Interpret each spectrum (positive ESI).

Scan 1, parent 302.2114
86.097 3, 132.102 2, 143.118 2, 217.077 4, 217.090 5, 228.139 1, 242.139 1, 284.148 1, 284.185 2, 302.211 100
Low-mass fragments fit 132.102 C6H14NO2+, 86.097 C5H12N+. Commonly read as 86.097 (leucine or isoleucine immonium), though other structures fit. RT 171 s.

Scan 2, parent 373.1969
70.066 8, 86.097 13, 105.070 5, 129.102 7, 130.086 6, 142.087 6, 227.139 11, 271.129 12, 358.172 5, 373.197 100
Losses from the precursor: C6H10O4 to 227.139. Likely formula C17H28N2O7 ([M+H]+, ion C17H29N2O7+). Class: Carboxylic acids and derivatives. This scan alone may not settle the call. RT 153 s.

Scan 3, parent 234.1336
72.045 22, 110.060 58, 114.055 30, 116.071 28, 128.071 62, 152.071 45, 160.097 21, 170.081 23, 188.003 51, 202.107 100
Losses from the precursor: CH4O to 202.107. Tentatively N-(4-hydroxy-5,6-dimethoxy-2-methyloxan-3-yl)acetamide, COC1OC(C)C(NC(C)=O)C(O)C1OC or a related isomer (C10H19NO5, [M+H]+). Class: Organooxygen compounds. RT 159 s.

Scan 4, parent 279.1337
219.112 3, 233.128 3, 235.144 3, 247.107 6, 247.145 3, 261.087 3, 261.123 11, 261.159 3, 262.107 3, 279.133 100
Losses from the precursor: H2O to 261.123, CH4O to 247.107, CH2O2 to 233.128, C2H4O2 to 219.112. Likely formula C14H18N2O4 ([M+H]+, ion C14H19N2O4+). RT 152 s.

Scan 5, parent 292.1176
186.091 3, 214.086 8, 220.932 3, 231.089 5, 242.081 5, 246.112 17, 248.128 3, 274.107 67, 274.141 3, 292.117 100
Losses from the precursor: H2O to 274.107, CH2O2 to 246.112. Likely formula C15H17NO5 ([M+H]+, ion C15H18NO5+). RT 151 s.

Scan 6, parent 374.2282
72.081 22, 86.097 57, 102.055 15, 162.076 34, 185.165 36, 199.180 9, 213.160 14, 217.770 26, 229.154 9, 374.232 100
Low-mass fragments fit 102.055 C4H8NO2+, 86.097 C5H12N+. Commonly read as 86.097 (leucine or isoleucine immonium), though other structures fit. Tentative formulas, best first: C17H32N3O6+ (score 0.41, explains 78%). RT 166 s.

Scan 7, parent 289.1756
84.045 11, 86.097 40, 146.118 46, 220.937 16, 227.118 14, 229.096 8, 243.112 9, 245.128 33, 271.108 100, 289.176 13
Losses from the precursor: C8H13NO5 to 86.097. Best ion formula, uncertain: C13H25N2O5+. RT 171 s.

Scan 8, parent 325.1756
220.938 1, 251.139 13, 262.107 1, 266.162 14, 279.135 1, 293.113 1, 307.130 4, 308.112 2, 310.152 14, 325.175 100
Losses from the precursor: C2H6O to 279.135. Likely formula C16H24N2O5 ([M+H]+, ion C16H25N2O5+). RT 167 s.
Chance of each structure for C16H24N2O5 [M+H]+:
- COC1=C(NC2=CCCCC2)CC(O)(CO)CC1=NCC(=O)O (in silico): 15%
- none of these: 85%

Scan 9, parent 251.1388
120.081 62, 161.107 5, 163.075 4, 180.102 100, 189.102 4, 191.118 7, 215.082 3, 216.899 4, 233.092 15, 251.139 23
Tentatively COC(=O)C(Cc1ccccc1)NC(=O)C(C)N or a related isomer (C13H18N2O3, [M+H]+). Class: Carboxylic acids and derivatives. RT 152 s.
Chance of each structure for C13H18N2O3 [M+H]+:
- COC(=O)C(Cc1ccccc1)NC(=O)C(C)N: 37%
- none of these: 63%

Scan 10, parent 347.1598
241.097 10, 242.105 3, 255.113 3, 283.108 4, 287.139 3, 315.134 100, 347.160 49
Losses from the precursor: CH4O to 315.134. Composition C18H23N2O5+; not identified further. RT 148 s.

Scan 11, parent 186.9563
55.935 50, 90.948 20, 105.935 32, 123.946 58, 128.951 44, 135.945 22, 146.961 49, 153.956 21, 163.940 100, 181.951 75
Reads as inorganic or metal-containing ion. RT 163 s.

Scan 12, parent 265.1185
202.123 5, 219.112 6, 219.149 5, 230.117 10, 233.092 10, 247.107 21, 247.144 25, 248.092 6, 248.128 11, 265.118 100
Losses from the precursor: NH3 to 248.092. Composition C13H17N2O4+; not identified further. This scan alone may not settle the call. RT 172 s.

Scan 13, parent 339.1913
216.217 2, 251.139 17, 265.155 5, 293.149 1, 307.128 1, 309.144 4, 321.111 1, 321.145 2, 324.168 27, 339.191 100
Best ion formula, uncertain: C17H27N2O5+. RT 162 s.

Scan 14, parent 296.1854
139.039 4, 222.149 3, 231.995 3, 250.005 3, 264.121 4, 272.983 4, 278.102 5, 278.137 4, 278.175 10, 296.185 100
Losses from the precursor: H2O to 278.175. Best ion formula, uncertain: C16H26NO4+. RT 147 s.

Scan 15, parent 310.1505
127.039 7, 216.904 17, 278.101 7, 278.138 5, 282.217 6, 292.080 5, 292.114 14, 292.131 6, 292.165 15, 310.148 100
No confident match or formula. RT 159 s.

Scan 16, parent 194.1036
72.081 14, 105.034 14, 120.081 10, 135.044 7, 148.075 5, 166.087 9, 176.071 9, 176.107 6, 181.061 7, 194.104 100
Best ion formula, uncertain: C8H12N5O+. This spectrum alone may not be enough to confirm it. RT 154 s.

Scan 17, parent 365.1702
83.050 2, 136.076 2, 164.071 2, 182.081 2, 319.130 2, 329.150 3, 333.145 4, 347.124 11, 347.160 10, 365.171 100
Losses from the precursor: H2O to 347.160, CH4O to 333.145, 2 H2O to 329.150, C2H6O to 319.130. Best ion formula, uncertain: C18H25N2O6+. RT 151 s.

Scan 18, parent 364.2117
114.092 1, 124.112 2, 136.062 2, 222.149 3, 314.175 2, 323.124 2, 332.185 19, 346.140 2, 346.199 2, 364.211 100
Losses from the precursor: CH4O to 332.185. Likely formula C20H29NO5 ([M+H]+, ion C20H30NO5+). RT 167 s.

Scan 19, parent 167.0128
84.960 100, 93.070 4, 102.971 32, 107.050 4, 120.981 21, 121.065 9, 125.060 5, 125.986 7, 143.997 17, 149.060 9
Reads as inorganic or metal-containing ion. This scan alone may not settle the call. RT 169 s.

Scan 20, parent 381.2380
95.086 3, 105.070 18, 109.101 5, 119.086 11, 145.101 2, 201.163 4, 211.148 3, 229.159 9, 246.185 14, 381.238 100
Best ion formula, uncertain: C20H33N2O5+. Another ion of the same compound would help confirm this. RT 149 s.

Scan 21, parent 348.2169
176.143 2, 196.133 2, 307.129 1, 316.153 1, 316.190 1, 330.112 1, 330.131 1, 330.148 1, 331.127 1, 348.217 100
Best ion formula, uncertain: C20H30NO4+. This scan alone may not settle the call. RT 172 s.

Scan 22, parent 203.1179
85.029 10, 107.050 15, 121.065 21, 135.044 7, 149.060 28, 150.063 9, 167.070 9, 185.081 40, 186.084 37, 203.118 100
Composition C12H15N2O+; not identified further. Another ion of the same compound would help confirm this. RT 169 s.

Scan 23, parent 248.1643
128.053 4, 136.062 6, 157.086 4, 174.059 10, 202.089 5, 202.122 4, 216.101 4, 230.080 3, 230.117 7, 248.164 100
Losses from the precursor: C2H6O to 202.122. Composition C15H22NO2+; not identified further. This scan alone may not settle the call. RT 166 s.

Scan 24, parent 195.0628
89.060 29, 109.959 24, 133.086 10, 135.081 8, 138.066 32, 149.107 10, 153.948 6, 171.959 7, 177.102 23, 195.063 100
Likely formula C8H12O4 ([M+Na]+, ion C8H12NaO4+). RT 156 s.

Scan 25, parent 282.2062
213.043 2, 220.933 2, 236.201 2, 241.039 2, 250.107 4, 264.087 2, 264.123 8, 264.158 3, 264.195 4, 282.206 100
Losses from the precursor: H2O to 264.195, CH2O2 to 236.201. Best ion formula, uncertain: C16H28NO3+. This spectrum alone may not be enough to confirm it. RT 172 s.

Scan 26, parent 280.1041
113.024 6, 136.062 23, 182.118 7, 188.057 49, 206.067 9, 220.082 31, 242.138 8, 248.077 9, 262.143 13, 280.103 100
Low-mass fragments fit 136.062 C5H6N5+, 113.024 C5H5O3+. Commonly read as 136.062 (protonated adenine), though other structures fit. RT 171 s.

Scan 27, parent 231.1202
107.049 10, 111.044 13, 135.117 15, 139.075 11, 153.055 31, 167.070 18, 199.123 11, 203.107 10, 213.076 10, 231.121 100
No confident match or formula. RT 163 s.

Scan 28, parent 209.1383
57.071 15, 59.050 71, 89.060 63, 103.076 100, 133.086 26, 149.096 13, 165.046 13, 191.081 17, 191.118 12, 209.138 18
Low-mass fragments fit 133.086 C6H13O3+, 103.076 C5H11O2+, 89.060 C4H9O2+. Commonly read as 133.086 (polyethylene glycol unit), 89.060 (polyethylene glycol unit), though other structures fit. RT 162 s.

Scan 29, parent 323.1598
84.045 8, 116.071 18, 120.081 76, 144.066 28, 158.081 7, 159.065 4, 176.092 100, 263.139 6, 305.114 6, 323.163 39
Losses from the precursor: C8H13NO5 to 120.081. Tentatively COC(=O)CCC(NC(=O)C(N)Cc1ccccc1)C(=O)OC or a related isomer (C16H22N2O5, [M+H]+). Class: Carboxylic acids and derivatives. RT 172 s.
Chance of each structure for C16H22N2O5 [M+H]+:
- COC(=O)CCC(NC(=O)C(N)Cc1ccccc1)C(=O)OC: 42%
- none of these: 58%

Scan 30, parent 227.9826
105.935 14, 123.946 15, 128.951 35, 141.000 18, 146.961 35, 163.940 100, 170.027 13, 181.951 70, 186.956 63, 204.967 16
Reads as inorganic or metal-containing ion. RT 153 s.

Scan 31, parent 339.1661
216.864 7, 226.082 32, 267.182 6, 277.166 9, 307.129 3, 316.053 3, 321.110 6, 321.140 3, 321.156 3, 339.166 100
Best ion formula, uncertain: C15H23N4O5+. This scan alone may not settle the call. RT 151 s.

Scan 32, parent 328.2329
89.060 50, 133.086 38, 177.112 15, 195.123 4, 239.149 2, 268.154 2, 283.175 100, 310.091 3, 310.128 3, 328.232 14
Losses from the precursor: C2H7N to 283.175. [M+NH4]+ of C14H30O7; best candidate, uncertain: CCOCCOCCOCCOCCOCCOCCO. Class: Organooxygen compounds. RT 161 s.
Chance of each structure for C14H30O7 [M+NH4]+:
- CCOCCOCCOCCOCCOCCOCCO: 62%
- none of these: 38%

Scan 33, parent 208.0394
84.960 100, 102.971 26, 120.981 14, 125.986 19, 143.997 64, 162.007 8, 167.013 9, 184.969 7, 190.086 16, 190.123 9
Reads as calcium adduct ion (CaC7H10N3O2+). RT 163 s.

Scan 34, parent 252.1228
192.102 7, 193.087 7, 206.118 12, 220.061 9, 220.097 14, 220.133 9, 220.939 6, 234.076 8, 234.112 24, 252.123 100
Losses from the precursor: H2O to 234.112, CH4O to 220.097, CH2O2 to 206.118, C2H4O2 to 192.102. Likely formula C13H17NO4 ([M+H]+, ion C13H18NO4+). RT 166 s.

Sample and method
Source given for the study: environmental samples
Preparation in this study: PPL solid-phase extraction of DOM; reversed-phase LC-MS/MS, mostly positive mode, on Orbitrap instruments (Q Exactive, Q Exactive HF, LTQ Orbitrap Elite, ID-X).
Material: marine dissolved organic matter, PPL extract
Method: laboratory 8
Extract: PPL solid-phase extraction
Title: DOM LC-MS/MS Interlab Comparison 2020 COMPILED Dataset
